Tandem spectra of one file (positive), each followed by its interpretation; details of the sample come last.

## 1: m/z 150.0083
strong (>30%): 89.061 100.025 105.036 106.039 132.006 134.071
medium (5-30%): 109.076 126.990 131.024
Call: Formula: undetermined. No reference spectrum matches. tR 2.4 min.

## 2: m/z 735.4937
strong (>30%): 184.074 [C5H15NO4P+] 735.483
medium (5-30%): 142.050 [C6H8NO3+] 235.095 [C13H15O4+] 324.934 336.124 [C20H18NO4+] 407.048 563.116 666.961 732.943
Call: A weak lead: PS 31:2, C37H68NO10P, [M+NH4]+. tR 5.6 min.

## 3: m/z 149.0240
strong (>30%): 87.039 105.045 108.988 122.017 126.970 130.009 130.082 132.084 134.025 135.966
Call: Best ion formula, uncertain: C8H5O3+. This scan alone may not settle the call. tR 3.1 min.

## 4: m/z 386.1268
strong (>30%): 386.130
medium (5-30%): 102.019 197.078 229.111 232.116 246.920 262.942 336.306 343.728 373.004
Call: Low-mass fragments fit 102.019 C3H4NO3+. Formula: undetermined. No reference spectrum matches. tR 4.7 min.

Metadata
Instrument: impact
Study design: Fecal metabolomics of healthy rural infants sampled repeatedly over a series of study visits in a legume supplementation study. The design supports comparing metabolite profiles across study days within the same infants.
Run type: standard
Method: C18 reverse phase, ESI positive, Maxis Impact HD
Title: Malawi Legume Study
Accession: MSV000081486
